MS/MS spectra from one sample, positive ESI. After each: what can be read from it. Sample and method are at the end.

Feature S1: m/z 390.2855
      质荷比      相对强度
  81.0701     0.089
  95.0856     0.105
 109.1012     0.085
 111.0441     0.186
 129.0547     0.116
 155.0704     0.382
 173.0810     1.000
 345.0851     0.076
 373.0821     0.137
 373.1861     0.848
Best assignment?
C20H40NO6+; most likely C20H36O6 as [M+NH4]+. No structure assigned. It comes off at 10.6 min.
Annotated peaks: 173.0810 C8H13O4+; 155.0704 C8H11O3+; 111.0441 C6H7O2+; 109.1012 C8H13+; 95.0856 C7H11+; 81.0701 C6H9+
Candidates for C20H36O6 [M+NH4]+, with the chance of each: 6-(2-dodecanoyloxyethoxy)-6-oxohexanoic acid, CCCCCCCCCCCC(=O)OCCOC(=O)CCCCC(=O)O, p=0.25; not listed, p=0.75

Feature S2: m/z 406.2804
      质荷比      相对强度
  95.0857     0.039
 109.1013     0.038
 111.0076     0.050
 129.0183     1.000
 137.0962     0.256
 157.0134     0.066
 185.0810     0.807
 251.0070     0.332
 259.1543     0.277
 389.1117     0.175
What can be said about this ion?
[M+NH4]+ of C20H36O7; a weak lead is CCCCCCOC(=O)C(O)(CC(=O)OCCCC)CC(=O)OCCCC or something close to it. It comes off at 10.6 min.
Annotated peaks: 259.1543 C13H23O5+; 185.0810 C9H13O4+; 157.0134 C6H5O5+; 137.0962 C9H13O+; 129.0183 C5H5O4+; 111.0076 C5H3O3+
Candidates for C20H36O7 [M+NH4]+, with the chance of each: CCCCCCOC(=O)C(O)(CC(=O)OCCCC)CC(=O)OCCCC, p=0.25; CCCCCCOC(=O)CC(O)(CC(=O)OCCCC)C(=O)OCCCC (in silico), p=0.10; not listed, p=0.65

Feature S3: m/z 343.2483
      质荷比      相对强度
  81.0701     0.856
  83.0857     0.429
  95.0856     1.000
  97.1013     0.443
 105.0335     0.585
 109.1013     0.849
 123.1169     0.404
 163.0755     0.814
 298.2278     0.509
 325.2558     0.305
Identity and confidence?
Ion formula probably C19H35O5+. This scan alone may not settle the call. It comes off at 10.6 min.
Annotated peaks: 163.0755 C10H11O2+; 123.1169 C9H15+; 109.1013 C8H13+; 105.0335 C7H5O+; 97.1013 C7H13+; 95.0856 C7H11+; 83.0857 C6H11+; 81.0701 C6H9+

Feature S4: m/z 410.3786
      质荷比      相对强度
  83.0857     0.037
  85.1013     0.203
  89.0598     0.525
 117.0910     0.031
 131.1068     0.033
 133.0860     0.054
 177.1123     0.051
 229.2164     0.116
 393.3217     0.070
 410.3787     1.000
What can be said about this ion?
Fragments with one fitting formula: 133.0860 C6H13O3+, 131.1068 C7H15O2+, 117.0910 C6H13O2+, 89.0598 C4H9O2+, 85.1013 C6H13+, 83.0857 C6H11+. It comes off at 10.6 min.

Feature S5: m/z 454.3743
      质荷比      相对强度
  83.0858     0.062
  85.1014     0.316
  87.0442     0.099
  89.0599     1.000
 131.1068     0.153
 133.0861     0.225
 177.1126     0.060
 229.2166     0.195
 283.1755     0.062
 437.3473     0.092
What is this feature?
[M+NH4]+ of C23H48O7; a weak lead is CCCCCCCCCCCOCCOCCOCCOCCOCCOCCO or something close to it. It comes off at 10.6 min.
Annotated peaks: 437.3473 C23H49O7+ (NH3 lost); 283.1755 C12H27O7+; 229.2166 C14H29O2+; 177.1126 C8H17O4+; 133.0861 C6H13O3+; 131.1068 C7H15O2+; 89.0599 C4H9O2+; 87.0442 C4H7O2+; 85.1014 C6H13+; 83.0858 C6H11+

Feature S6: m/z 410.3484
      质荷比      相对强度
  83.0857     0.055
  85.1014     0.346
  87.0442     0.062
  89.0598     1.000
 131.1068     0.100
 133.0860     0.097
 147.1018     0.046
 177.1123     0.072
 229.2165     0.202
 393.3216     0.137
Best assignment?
[M+NH4]+ of C21H44O6; a weak lead is 2-[2-[2-[2-(2-undecoxyethoxy)ethoxy]ethoxy]ethoxy]ethanol, CCCCCCCCCCCOCCOCCOCCOCCOCCO or something close to it. Likely class: Organooxygen compounds. It comes off at 10.6 min.
Annotated peaks: 393.3216 C21H45O6+ (NH3 lost); 147.1018 C7H15O3+; 131.1068 C7H15O2+; 87.0442 C4H7O2+; 85.1014 C6H13+; 83.0857 C6H11+

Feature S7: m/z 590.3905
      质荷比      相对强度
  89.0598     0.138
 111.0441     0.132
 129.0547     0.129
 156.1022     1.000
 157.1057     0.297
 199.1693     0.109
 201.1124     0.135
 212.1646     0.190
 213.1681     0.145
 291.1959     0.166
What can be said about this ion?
Ion formula probably C30H56NO10+. This scan alone may not settle the call. It comes off at 10.7 min.
Annotated peaks: 291.1959 C18H27O3+; 212.1646 C12H22NO2+; 201.1124 C10H17O4+; 199.1693 C12H23O2+; 156.1022 C8H14NO2+; 111.0441 C6H7O2+; 89.0598 C4H9O2+

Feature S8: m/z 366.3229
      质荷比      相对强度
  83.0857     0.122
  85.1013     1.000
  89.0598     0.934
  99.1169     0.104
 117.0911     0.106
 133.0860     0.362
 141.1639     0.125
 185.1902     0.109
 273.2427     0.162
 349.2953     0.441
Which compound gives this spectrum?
Mass differences fit NH3 to 349.2953. Fragments with one fitting formula: 141.1639 C10H21+, 133.0860 C6H13O3+, 117.0911 C6H13O2+, 99.1169 C7H15+, 89.0598 C4H9O2+, 85.1013 C6H13+, 83.0857 C6H11+. It comes off at 10.7 min.

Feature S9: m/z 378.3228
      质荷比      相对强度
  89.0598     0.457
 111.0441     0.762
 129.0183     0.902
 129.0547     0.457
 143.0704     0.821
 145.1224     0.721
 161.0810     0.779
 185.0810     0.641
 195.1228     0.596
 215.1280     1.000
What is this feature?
Fragments with one fitting formula: 161.0810 C7H13O4+, 145.1224 C8H17O2+, 143.0704 C7H11O3+, 129.0183 C5H5O4+, 111.0441 C6H7O2+, 89.0598 C4H9O2+. It comes off at 10.7 min.

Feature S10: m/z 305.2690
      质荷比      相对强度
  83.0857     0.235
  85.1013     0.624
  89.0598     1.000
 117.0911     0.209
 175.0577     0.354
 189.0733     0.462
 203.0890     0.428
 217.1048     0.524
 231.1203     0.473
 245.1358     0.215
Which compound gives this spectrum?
C17H37O4+; most likely C17H36O4 as [M+H]+. No structure assigned. It comes off at 10.7 min.

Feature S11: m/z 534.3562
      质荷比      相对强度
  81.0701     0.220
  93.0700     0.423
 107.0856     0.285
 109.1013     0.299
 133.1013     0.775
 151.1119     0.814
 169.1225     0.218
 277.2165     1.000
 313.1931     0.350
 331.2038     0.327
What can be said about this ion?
Ranked ion formulas (unconfirmed): C27H53NO7P+, score 0.80. If right, neutral C27H52NO7P, [M+H]+. Under C27H53NO7P+: assigned ions: 331.2038 C17H32O4P+, 313.1931 C17H30O3P+, 277.2165 C18H29O2+, 169.1225 C10H17O2+, 151.1119 C10H15O+, 133.1013 C10H13+, 109.1013 C8H13+, 107.0856 C8H11+, 93.0700 C7H9+, 81.0701 C6H9+. It comes off at 10.7 min.

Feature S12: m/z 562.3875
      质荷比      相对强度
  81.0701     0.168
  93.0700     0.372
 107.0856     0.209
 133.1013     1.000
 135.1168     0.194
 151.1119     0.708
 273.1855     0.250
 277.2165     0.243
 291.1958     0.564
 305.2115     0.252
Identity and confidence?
Ranked ion formulas (unconfirmed): C29H57NO7P+, score 0.81. If right, neutral C29H56NO7P, [M+H]+. Under C29H57NO7P+: fragments: 305.2115 C19H29O3+, 291.1958 C18H27O3+, 277.2165 C18H29O2+, 273.1855 C18H25O2+, 151.1119 C10H15O+, 135.1168 C10H15+, 133.1013 C10H13+, 107.0856 C8H11+, 93.0700 C7H9+, 81.0701 C6H9+. It comes off at 10.7 min.

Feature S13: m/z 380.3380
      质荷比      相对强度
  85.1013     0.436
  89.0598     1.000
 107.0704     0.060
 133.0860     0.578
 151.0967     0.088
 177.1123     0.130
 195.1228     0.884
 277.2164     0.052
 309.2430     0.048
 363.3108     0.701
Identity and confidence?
Likely 3,6,9,12-Tetraoxatetracosan-1-ol, CCCCCCCCCCCCOCCOCCOCCOCCO or a close isomer (C20H42O5, [M+NH4]+). Likely class: Organooxygen compounds. It comes off at 10.7 min.
Annotated peaks: 363.3108 C20H43O5+ (NH3 lost); 195.1228 C8H19O5+; 151.0967 C6H15O4+; 107.0704 C4H11O3+; 85.1013 C6H13+
Candidates for C20H42O5 [M+NH4]+, with the chance of each: 3,6,9,12-Tetraoxatetracosan-1-ol, CCCCCCCCCCCCOCCOCCOCCOCCO, p=0.83; 2-[2-[2-[2-(3-methylundecoxy)ethoxy]ethoxy]ethoxy]ethanol, CCCCCCCCC(C)CCOCCOCCOCCOCCO, p=0.06; not listed, p=0.11

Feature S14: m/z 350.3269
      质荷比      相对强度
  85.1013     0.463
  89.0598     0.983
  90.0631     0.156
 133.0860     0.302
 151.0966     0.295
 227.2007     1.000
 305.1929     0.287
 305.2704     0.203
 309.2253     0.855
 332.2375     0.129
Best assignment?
Ion formula probably C19H44NO4+. It comes off at 10.7 min.

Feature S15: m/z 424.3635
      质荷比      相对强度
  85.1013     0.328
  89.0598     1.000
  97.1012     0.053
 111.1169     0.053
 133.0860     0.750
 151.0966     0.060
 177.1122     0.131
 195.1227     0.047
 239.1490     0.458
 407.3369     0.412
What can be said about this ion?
Likely Laureth-5, CCCCCCCCCCCCOCCOCCOCCOCCOCCO or a close isomer (C22H46O6, [M+NH4]+). Likely class: Organooxygen compounds. It comes off at 10.7 min.
Annotated peaks: 407.3369 C22H47O6+ (NH3 lost); 239.1490 C10H23O6+; 195.1227 C8H19O5+; 151.0966 C6H15O4+; 111.1169 C8H15+; 97.1012 C7H13+; 85.1013 C6H13+
Candidates for C22H46O6 [M+NH4]+, with the chance of each: Laureth-5, CCCCCCCCCCCCOCCOCCOCCOCCOCCO, p=0.82; not listed, p=0.18

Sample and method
Source given for the study: environmental samples
Acquired on: Q Exactive
Study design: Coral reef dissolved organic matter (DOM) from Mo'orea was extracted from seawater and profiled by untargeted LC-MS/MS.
Setting: coral reef, Mo'orea
Method: Q Exactive LC-MS/MS, PPL extract
Material: seawater DOM (PPL extract)
Title: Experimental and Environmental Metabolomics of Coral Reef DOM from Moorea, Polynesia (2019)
